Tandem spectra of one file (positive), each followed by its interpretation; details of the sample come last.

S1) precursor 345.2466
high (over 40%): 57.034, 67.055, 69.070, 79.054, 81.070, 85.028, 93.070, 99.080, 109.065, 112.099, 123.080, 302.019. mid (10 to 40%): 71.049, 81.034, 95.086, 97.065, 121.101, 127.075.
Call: Ion C18H34NO5+, likely [M+NH4]+ of C18H30O5; structure open. What was isolated is the M+1 isotope of that ion. It comes off at 6.3 min.

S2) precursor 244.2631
high (over 40%): 244.263 [precursor]. mid (10 to 40%): 62.060 [C2H8NO+]. low (up to 10%): 57.070 [C4H9+], 61.930, 67.070, 71.086 [C5H11+], 81.070 [C6H9+], 83.021, 85.101 [C6H13+], 88.942, 95.085 [C7H11+], 173.906.
Call: Ion C15H34NO+, likely [M+H]+ of C15H33NO; structure open. It comes off at 6.3 min.
Structure candidates for C15H33NO [M+H]+, most likely first: 2-(tridecan-2-ylamino)ethanol, CCCCCCCCCCCC(C)NCCO (16%); not listed (84%)

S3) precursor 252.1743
high (over 40%): 182.096 [C13H12N+ (C5H10 lost)]. mid (10 to 40%): 80.948, 225.102. low (up to 10%): 69.891, 99.081, 99.987, 173.052, 213.131, 252.171.
Call: Ion formula probably C18H22N+. It comes off at 5.6 min.
Structure candidates for C18H21N [M+H]+, most likely first: 9-hexylcarbazole, CCCCCCn1c2ccccc2c2ccccc21 (16%); not listed (84%)

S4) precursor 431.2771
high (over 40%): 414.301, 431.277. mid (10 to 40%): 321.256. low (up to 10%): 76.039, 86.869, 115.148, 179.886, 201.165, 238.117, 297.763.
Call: Ion formula probably C24H40NaO5+. Another ion of the same compound would help confirm this. It comes off at 6.5 min.

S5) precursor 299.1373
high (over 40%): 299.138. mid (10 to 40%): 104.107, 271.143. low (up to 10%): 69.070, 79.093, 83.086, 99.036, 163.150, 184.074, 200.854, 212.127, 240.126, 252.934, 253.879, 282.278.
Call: Mass differences fit CO to 271.143. Low-mass fragments fit 104.107 C5H14NO+, 83.086 C6H11+, 69.070 C5H9+. No confident formula. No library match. It comes off at 7.2 min.

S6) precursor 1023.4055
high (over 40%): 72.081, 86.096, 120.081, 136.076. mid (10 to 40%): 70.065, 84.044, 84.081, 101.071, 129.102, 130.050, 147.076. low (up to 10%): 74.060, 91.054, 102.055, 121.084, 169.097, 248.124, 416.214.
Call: Low-mass fragments fit 169.097 C8H13N2O2+, 147.076 C5H11N2O3+, 136.076 C8H10NO+, 130.050 C5H8NO3+, 129.102 C6H13N2O+, 120.081 C8H10N+, 102.055 C4H8NO2+, 101.071 C4H9N2O+, 91.054 C7H7+, 86.096 C5H12N+, 84.081 C5H10N+, 84.044 C4H6NO+, 74.060 C3H8NO+, 72.081 C4H10N+, 70.065 C4H8N+. No confident formula. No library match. It comes off at 6.6 min.

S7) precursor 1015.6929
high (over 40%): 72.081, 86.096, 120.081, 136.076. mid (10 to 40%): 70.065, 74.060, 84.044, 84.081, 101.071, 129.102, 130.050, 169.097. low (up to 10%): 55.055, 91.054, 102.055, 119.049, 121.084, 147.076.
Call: Low-mass fragments fit 169.097 C8H13N2O2+, 147.076 C5H11N2O3+, 136.076 C8H10NO+, 130.050 C5H8NO3+, 129.102 C6H13N2O+, 120.081 C8H10N+, 102.055 C4H8NO2+, 101.071 C4H9N2O+, 91.054 C7H7+, 86.096 C5H12N+, 84.081 C5H10N+, 84.044 C4H6NO+, 74.060 C3H8NO+, 72.081 C4H10N+, 70.065 C4H8N+, 55.055 C4H7+. No confident formula. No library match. It comes off at 6.7 min.

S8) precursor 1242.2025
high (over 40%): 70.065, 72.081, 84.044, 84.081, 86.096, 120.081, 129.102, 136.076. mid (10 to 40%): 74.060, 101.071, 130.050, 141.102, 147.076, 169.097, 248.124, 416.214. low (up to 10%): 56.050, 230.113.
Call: Low-mass fragments fit 169.097 C8H13N2O2+, 147.076 C5H11N2O3+, 141.102 C7H13N2O+, 136.076 C8H10NO+, 130.050 C5H8NO3+, 129.102 C6H13N2O+, 120.081 C8H10N+, 101.071 C4H9N2O+, 86.096 C5H12N+, 84.081 C5H10N+, 84.044 C4H6NO+, 74.060 C3H8NO+, 72.081 C4H10N+, 70.065 C4H8N+, 56.050 C3H6N+. No confident formula. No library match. It comes off at 6.6 min.

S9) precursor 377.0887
high (over 40%): 281.100 [C13H14N4NaO2+ (CH4O3S lost)]. mid (10 to 40%): 282.104, 345.064.
Call: Ion C14H18N4NaO5S+, likely [M+Na]+ of C14H18N4O5S; structure open. Another ion of the same compound would help confirm this. It comes off at 5.7 min.

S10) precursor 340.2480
high (over 40%): 85.028 [C4H5O2+], 340.248 [precursor]. mid (10 to 40%): 60.081 [C3H10N+]. low (up to 10%): 67.054, 81.070 [C6H9+], 86.032, 95.085 [C7H11+], 119.085, 135.116, 137.132 [C10H17+], 144.102 [C7H14NO2+], 161.132, 179.142, 281.173.
Call: Likely the lipid CAR 12:2 (C19H33NO4, [M+H]+). It comes off at 6.0 min.

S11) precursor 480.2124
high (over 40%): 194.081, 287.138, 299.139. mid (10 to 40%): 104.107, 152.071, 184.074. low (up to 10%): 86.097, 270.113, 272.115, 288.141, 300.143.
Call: Low-mass fragments fit 152.071 C8H10NO2+, 104.107 C5H14NO+. No confident formula. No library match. It comes off at 6.8 min.

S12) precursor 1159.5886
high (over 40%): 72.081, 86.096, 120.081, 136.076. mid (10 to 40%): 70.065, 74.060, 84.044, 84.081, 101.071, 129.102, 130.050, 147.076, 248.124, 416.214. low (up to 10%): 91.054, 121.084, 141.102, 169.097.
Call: Low-mass fragments fit 169.097 C8H13N2O2+, 147.076 C5H11N2O3+, 141.102 C7H13N2O+, 136.076 C8H10NO+, 130.050 C5H8NO3+, 129.102 C6H13N2O+, 120.081 C8H10N+, 101.071 C4H9N2O+, 91.054 C7H7+, 86.096 C5H12N+, 84.081 C5H10N+, 84.044 C4H6NO+, 74.060 C3H8NO+, 72.081 C4H10N+, 70.065 C4H8N+. No confident formula. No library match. It comes off at 6.5 min.

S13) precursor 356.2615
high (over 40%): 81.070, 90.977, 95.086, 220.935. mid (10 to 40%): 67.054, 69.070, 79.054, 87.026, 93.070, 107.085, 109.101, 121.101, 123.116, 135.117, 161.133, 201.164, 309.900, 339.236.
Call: Mass differences fit NH3 to 339.236. Low-mass fragments fit 135.117 C10H15+, 123.116 C9H15+, 121.101 C9H13+, 109.101 C8H13+, 107.085 C8H11+, 95.086 C7H11+, 93.070 C7H9+, 81.070 C6H9+, 79.054 C6H7+, 69.070 C5H9+, 67.054 C5H7+. No confident formula. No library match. It comes off at 6.9 min.

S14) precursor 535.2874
high (over 40%): 359.255 [C21H36NaO3+]. mid (10 to 40%): 360.259, 535.289 [precursor]. low (up to 10%): 71.909, 76.909, 155.097, 158.024.
Call: Ion formula probably C27H44NaO9+. It comes off at 5.9 min.

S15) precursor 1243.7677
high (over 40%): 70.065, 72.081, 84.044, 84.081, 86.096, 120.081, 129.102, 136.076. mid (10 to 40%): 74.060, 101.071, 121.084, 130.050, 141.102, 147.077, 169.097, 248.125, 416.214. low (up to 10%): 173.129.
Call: Low-mass fragments fit 173.129 C8H17N2O2+, 169.097 C8H13N2O2+, 147.077 C5H11N2O3+, 141.102 C7H13N2O+, 136.076 C8H10NO+, 130.050 C5H8NO3+, 129.102 C6H13N2O+, 120.081 C8H10N+, 101.071 C4H9N2O+, 86.096 C5H12N+, 84.081 C5H10N+, 84.044 C4H6NO+, 74.060 C3H8NO+, 72.081 C4H10N+, 70.065 C4H8N+. No confident formula. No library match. It comes off at 6.6 min.

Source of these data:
Source: Homo sapiens
MS platform: Q Exactive
Preparation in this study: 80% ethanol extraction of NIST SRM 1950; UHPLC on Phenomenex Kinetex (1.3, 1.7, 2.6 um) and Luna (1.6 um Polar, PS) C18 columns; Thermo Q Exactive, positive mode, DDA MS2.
Material: serum (NIST SRM 1950)
Method: Luna 1.6 um C18 Polar
Dose: dilution factor 1
Extract: 80% ethanol
Study: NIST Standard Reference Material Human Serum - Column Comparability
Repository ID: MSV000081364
